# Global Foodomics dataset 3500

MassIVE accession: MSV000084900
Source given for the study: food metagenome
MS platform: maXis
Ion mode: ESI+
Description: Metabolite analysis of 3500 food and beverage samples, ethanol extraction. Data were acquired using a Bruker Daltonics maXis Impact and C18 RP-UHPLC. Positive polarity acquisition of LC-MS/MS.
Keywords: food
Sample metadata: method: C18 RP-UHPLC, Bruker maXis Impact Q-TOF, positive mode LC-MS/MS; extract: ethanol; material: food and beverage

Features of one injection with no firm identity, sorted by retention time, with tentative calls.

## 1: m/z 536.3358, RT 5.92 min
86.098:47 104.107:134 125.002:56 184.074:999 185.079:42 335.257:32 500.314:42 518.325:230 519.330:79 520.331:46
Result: Ion C26H51NO8P+, likely [M+H]+ of C26H50NO8P; structure open. Class: Glycerophospholipids. Estimated probability 0.80.
Assigned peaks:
- 104.107 = C5H14NO+
- 184.074 = C5H15NO4P+
- 500.314 = C26H47NO6P+ loss of 2 H2O
- 518.325 = C26H49NO7P+ loss of H2O

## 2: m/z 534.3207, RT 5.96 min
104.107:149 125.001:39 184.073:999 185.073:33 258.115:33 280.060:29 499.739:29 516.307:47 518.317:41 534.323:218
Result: Probably PC 18:2, C26H48NO8P, as [M+H]+. Estimated probability 0.85.
Assigned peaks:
- 104.107 = C5H14NO+
- 184.073 = C5H15NO4P+
- 534.323 = C26H49NO8P+ precursor

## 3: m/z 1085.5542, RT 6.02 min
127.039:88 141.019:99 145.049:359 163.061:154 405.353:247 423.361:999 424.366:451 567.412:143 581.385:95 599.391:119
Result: Tentative composition C54H85O22+. This scan alone may not settle the call.

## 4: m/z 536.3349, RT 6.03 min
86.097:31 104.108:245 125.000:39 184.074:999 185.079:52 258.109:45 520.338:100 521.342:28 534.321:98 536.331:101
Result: Tentative composition C26H51NO8P+. This scan alone may not settle the call. Estimated probability 0.79.
Assigned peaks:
- 184.074 = C5H15NO4P+
- 536.331 = C26H51NO8P+ precursor

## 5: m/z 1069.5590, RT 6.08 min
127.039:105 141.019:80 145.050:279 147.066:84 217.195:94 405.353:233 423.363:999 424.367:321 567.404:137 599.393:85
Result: Likely Soyasaponin bg, CC1=C(O)C(=O)CC(OC2CC(C)(C)CC3C4=CCC5C6(C)CCC(OC7OC(C(=O)O)C(O)C(O)C7OC7OC(CO)C(O)C(O)C7OC7OC(C)C(O)C(O)C7O)C(C)(CO)C6CCC5(C)C4(C)CCC23C)O1 or a close isomer (C54H84O21, [M+H]+). Estimated probability 0.72.
Ranked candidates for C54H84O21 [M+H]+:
- Soyasaponin bg, CC1=C(O)C(=O)CC(OC2CC(C)(C)CC3C4=CCC5C6(C)CCC(OC7OC(C(=O)O)C(O)C(O)C7OC7OC(CO)C(O)C(O)C7OC7OC(C)C(O)C(O)C7O)C(C)(CO)C6CCC5(C)C4(C)CCC23C)O1: 0.72
- something else: 0.28
Assigned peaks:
- 127.039 = C6H7O3+
- 141.019 = C6H5O4+
- 145.050 = C6H9O4+
- 147.066 = C6H11O4+
- 217.195 = C16H25+
- 405.353 = C30H45+
- 423.363 = C30H47O+

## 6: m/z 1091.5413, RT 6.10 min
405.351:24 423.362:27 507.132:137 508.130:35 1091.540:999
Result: [M+Na]+ of C54H84O21; a weak lead is Soyasaponin bg, CC1=C(O)C(=O)CC(OC2CC(C)(C)CC3C4=CCC5C6(C)CCC(OC7OC(C(=O)O)C(O)C(O)C7OC7OC(CO)C(O)C(O)C7OC7OC(C)C(O)C(O)C7O)C(C)(CO)C6CCC5(C)C4(C)CCC23C)O1 or something close to it. Class: Prenol lipids. Estimated probability 0.70.
Ranked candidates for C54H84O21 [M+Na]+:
- Soyasaponin bg, CC1=C(O)C(=O)CC(OC2CC(C)(C)CC3C4=CCC5C6(C)CCC(OC7OC(C(=O)O)C(O)C(O)C7OC7OC(CO)C(O)C(O)C7OC7OC(C)C(O)C(O)C7O)C(C)(CO)C6CCC5(C)C4(C)CCC23C)O1: 0.70
- something else: 0.30
Assigned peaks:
- 405.351 = C30H45+
- 507.132 = C18H28NaO15+
- 1091.540 = C54H84NaO21+ precursor

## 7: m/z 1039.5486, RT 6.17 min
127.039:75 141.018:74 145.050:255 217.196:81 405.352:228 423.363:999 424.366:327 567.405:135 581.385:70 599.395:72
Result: Likely 3-Rha(1-2)Ara(1-2)GluA-22-DDMP Soyasaponenol B (NMR), CC1=C(O)C(=O)CC(OC2CC(C)(C)CC3C4=CCC5C6(C)CCC(OC7OC(C(=O)O)C(O)C(O)C7OC7OCC(O)C(O)C7OC7OC(C)C(O)C(O)C7O)C(C)(CO)C6CCC5(C)C4(C)CCC23C)O1 or a close isomer (C53H82O20, [M+H]+). Estimated probability 0.80.
Ranked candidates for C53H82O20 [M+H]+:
- 3-Rha(1-2)Ara(1-2)GluA-22-DDMP Soyasaponenol B (NMR), CC1=C(O)C(=O)CC(OC2CC(C)(C)CC3C4=CCC5C6(C)CCC(OC7OC(C(=O)O)C(O)C(O)C7OC7OCC(O)C(O)C7OC7OC(C)C(O)C(O)C7O)C(C)(CO)C6CCC5(C)C4(C)CCC23C)O1: 0.80
- something else: 0.20
Assigned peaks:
- 127.039 = C6H7O3+
- 141.018 = C6H5O4+
- 145.050 = C6H9O4+
- 217.196 = C16H25+
- 405.352 = C30H45+
- 423.363 = C30H47O+
- 581.385 = C36H53O6+
- 599.395 = C36H55O7+

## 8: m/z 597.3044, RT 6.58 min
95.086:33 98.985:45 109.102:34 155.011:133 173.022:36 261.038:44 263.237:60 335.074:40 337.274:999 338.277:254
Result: A weak lead: LPI 18:2, C27H49O12P, [M+H]+. Estimated probability 0.67.
Assigned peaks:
- 98.985 = H4O4P+
- 155.011 = C3H8O5P+
- 261.038 = C6H14O9P+
- 263.237 = C18H31O+
- 335.074 = C9H20O11P+
- 337.274 = C21H37O3+

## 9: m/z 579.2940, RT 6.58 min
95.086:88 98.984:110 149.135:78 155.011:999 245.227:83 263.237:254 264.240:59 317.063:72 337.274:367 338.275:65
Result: Tentative composition C27H48O11P+. Class: Glycerophospholipids. Estimated probability 0.80.
Assigned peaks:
- 95.086 = C7H11+
- 98.984 = H4O4P+
- 155.011 = C3H8O5P+
- 245.227 = C18H29+
- 263.237 = C18H31O+
- 317.063 = C9H18O10P+
- 337.274 = C21H37O3+

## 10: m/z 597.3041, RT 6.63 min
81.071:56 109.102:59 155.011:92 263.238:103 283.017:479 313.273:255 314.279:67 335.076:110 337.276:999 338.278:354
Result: A weak lead: LPI 18:2, C27H49O12P, [M+H]+.

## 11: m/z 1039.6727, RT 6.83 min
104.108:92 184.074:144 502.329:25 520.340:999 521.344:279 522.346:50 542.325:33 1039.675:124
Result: Tentative composition C52H101N2O14P2+. Some main peaks are unassigned, so the spectrum may be mixed.

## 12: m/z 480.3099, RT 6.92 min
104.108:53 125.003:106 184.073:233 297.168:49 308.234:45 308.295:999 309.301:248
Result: [M+H]+ of C23H46NO7P; a weak lead is GP-NAE 18:1, CCCCCCCCC=CCCCCCCCC(=O)NCCOP(=O)(O)OCC(O)CO or something close to it. Class: Glycerophospholipids. Estimated probability 0.60.
Ranked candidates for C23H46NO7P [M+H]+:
- GP-NAE 18:1, CCCCCCCCC=CCCCCCCCC(=O)NCCOP(=O)(O)OCC(O)CO: 0.60
- something else: 0.40
Assigned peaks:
- 104.108 = C5H14NO+
- 184.073 = C9H12O4+•
- 308.295 = C20H38NO+

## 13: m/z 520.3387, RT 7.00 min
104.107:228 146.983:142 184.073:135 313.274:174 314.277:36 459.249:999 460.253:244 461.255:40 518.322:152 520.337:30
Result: Tentative composition C26H51NO7P+. This scan alone may not settle the call. Some main peaks are unassigned, so the spectrum may be mixed.

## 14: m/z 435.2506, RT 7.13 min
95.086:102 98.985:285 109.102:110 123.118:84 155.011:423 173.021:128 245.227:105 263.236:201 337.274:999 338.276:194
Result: A weak lead: LPA 18:2, C21H39O7P, [M+H]+. Estimated probability 0.58.
Assigned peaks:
- 95.086 = C7H11+
- 109.102 = C8H13+
- 123.118 = C9H15+
- 155.011 = C3H8O5P+
- 173.021 = C3H10O6P+
- 245.227 = C18H29+
- 337.274 = C21H37O3+ loss of H3PO4

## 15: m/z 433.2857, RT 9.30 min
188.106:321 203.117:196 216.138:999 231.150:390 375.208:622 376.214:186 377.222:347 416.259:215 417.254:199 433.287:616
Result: Likely CCOc1ccc2c(c1)C(C)=CC(C)(C)N2c1cc(OCC)cc2c1NC(C)(C)C=C2C (C28H36N2O2, [M+H]+). Estimated probability 0.72.
Ranked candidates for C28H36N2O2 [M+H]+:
- CCOc1ccc2c(c1)C(C)=CC(C)(C)N2c1cc(OCC)cc2c1NC(C)(C)C=C2C: 0.72
- something else: 0.28
Assigned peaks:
- 188.106 = C12H14NO+
- 216.138 = C14H18NO+
- 231.150 = C14H19N2O+
- 375.208 = C24H27N2O2+ loss of C4H10
- 416.259 = C28H34NO2+ loss of NH3
- 417.254 = C27H33N2O2+ loss of CH4
- 433.287 = C28H37N2O2+ precursor

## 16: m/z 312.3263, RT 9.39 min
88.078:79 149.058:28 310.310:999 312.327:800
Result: Ion formula C20H42NO+; adduct and structure open.

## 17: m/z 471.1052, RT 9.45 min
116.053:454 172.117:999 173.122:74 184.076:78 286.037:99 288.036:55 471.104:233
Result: Reads as aluminium adduct ion (AlC17H25O12Na+). Estimated probability 0.61.

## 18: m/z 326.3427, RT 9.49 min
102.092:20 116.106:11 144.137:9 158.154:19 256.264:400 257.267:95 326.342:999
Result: Ion C21H44NO+, likely [M+H]+ of C21H43NO; structure open. Class: Fatty Acyls. Estimated probability 1.00.
Ranked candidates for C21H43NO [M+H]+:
- amylamine-C16:0, CCCCCCCCCCCCCCCC(=O)NCCCCC: 0.16
- N-(3-methylbutyl)hexadecanamide, CCCCCCCCCCCCCCCC(=O)NCCC(C)C: 0.10
- CCCCCCCCCCCCCCCC(=O)NCC(C)CC (in silico): 0.06
- something else: 0.68
Assigned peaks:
- 102.092 = C5H12NO+
- 158.154 = C9H20NO+
- 256.264 = C16H34NO+ loss of C5H10
- 326.342 = C21H44NO+ precursor

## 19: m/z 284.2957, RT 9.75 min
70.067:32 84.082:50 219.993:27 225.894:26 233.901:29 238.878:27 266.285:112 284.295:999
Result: A weak lead: SPB 18:1;O, C18H37NO, [M+H]+. This scan alone may not settle the call. Estimated probability 0.52.
Assigned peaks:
- 84.082 = C5H10N+
- 266.285 = C18H36N+ loss of H2O
- 284.295 = C18H38NO+ precursor

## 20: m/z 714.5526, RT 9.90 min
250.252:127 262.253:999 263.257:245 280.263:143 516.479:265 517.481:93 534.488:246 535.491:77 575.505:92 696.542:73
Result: A weak lead: HexCer 34:2;O3, C40H75NO9, [M+H]+. Estimated probability 0.53.
Assigned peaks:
- 262.253 = C18H32N+
- 516.479 = C34H62NO2+
- 534.488 = C34H64NO3+
- 575.505 = C37H67O4+
- 696.542 = C40H74NO8+ loss of H2O

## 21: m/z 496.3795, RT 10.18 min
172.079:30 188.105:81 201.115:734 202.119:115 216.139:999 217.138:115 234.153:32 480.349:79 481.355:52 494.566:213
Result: Ion C32H50NO3+, likely [M+H]+ of C32H49NO3; structure open. Estimated probability 0.79.
Assigned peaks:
- 201.115 = C13H15NO+•
- 216.139 = C14H18NO+
- 480.349 = C31H46NO3+ loss of CH4

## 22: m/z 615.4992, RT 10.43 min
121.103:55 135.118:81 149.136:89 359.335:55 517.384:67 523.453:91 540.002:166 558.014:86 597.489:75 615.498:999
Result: Ion formula C39H67O5+; adduct and structure open.

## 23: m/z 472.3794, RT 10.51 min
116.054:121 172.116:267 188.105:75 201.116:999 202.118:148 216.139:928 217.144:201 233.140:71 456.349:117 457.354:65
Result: Tentative composition C30H50NO3+. This scan alone may not settle the call. Estimated probability 0.69.
Assigned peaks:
- 201.116 = C13H15NO+•
- 216.139 = C14H18NO+
- 456.349 = C29H46NO3+ loss of CH4

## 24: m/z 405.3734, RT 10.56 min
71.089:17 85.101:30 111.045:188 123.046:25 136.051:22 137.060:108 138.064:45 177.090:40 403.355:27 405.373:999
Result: [M+H]+ of C27H48O2; a weak lead is 5-henicosylbenzene-1,3-diol, CCCCCCCCCCCCCCCCCCCCCc1cc(O)cc(O)c1 or something close to it. Class: Phenols. This scan alone may not settle the call. Estimated probability 0.52.
Ranked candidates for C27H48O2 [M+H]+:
- 5-henicosylbenzene-1,3-diol, CCCCCCCCCCCCCCCCCCCCCc1cc(O)cc(O)c1: 0.52
- 4-henicosylbenzene-1,3-diol, CCCCCCCCCCCCCCCCCCCCCc1ccc(O)cc1O: 0.11
- something else: 0.37
Assigned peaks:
- 85.101 = C6H13+
- 111.045 = C6H7O2+
- 137.060 = C8H9O2+
- 405.373 = C27H49O2+ precursor

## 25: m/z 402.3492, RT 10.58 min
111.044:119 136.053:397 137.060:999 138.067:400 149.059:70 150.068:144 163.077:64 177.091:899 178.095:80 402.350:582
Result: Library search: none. No formula scored well. Low-mass fragments fit 138.067 C6H8N3O+, 111.044 C6H7O2+.

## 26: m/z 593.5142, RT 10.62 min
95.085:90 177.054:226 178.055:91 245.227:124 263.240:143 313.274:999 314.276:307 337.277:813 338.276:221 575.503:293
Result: Ion C37H69O5+, likely [M+H]+ of C37H68O5; structure open. This scan alone may not settle the call. Estimated probability 0.76.
Assigned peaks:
- 95.085 = C7H11+
- 177.054 = C10H9O3+
- 245.227 = C18H29+
- 313.274 = C19H37O3+
- 575.503 = C37H67O4+ loss of H2O

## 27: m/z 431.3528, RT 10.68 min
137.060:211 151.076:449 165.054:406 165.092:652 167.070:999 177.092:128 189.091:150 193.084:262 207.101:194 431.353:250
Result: Tentative composition C28H47O3+. Estimated probability 0.72.
Ranked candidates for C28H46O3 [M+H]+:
- CC1=C(C)C2=C(CCC(C)(CCCC(C)CCCC(C)CCCC(C)C)O2)C(=O)C1=O: 0.11
- CC(=CCC1=C(O)C(C)=C(C)C(=O)C1=O)CCCC(C)CCCC(C)CCCC(C)C: 0.06
- Cc1c(O)cc2c(c1C)OC(C)(CCCC(C)CCCC(C)CCCC(C)C)CC2=O: 0.05
- Cc1c(O)cc2c(c1C=O)OC(C)(CCCC(C)CCCC(C)CCCC(C)C)CC2: 0.03
- something else: 0.75
Assigned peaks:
- 137.060 = C8H9O2+
- 151.076 = C9H11O2+
- 165.092 = C10H13O2+
- 167.070 = C9H11O3+
- 177.092 = C11H13O2+
- 189.091 = C12H13O2+
- 431.353 = C28H47O3+ precursor

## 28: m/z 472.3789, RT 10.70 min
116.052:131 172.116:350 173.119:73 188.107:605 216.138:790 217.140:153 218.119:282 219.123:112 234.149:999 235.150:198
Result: Tentative composition C30H50NO3+. Estimated probability 0.70.
Assigned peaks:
- 188.107 = C12H14NO+
- 216.138 = C14H18NO+
- 234.149 = C14H20NO2+

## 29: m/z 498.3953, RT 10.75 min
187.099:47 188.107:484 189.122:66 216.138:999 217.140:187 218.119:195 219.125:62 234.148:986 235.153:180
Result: Tentative composition C32H52NO3+. Estimated probability 0.59.
Assigned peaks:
- 188.107 = C12H14NO+
- 216.138 = C14H18NO+
- 234.148 = C14H20NO2+

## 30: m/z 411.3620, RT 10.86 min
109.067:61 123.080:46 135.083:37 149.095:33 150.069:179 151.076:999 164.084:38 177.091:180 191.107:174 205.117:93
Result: Tentative composition C29H47O+. This ion alone may not settle the call. Some main peaks are unassigned, so the spectrum may be mixed.

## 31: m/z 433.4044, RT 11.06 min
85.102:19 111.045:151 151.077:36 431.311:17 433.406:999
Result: Ion C29H53O2+, likely [M+H]+ of C29H52O2; structure open. Class: Phenol ethers. Estimated probability 0.73.
Ranked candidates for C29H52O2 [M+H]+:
- 3-tricosoxyphenol, CCCCCCCCCCCCCCCCCCCCCCCOc1cccc(O)c1: 0.34
- 5-Tricosyl-1,3-benzenediol, CCCCCCCCCCCCCCCCCCCCCCCc1cc(O)cc(O)c1: 0.04
- something else: 0.62
Assigned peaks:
- 85.102 = C6H13+
- 111.045 = C6H7O2+
- 151.077 = C9H11O2+
- 433.406 = C29H53O2+ precursor

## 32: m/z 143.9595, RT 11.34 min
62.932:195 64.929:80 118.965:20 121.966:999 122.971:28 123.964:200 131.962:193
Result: Reads as inorganic or metal-containing ion. Estimated probability 0.80.

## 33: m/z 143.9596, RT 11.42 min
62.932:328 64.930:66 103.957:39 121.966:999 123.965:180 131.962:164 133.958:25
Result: Reads as inorganic or metal-containing ion. Estimated probability 0.80.

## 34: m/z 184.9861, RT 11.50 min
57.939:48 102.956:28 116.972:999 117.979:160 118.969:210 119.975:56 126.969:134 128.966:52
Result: Reads as inorganic or metal-containing ion. Estimated probability 0.80.
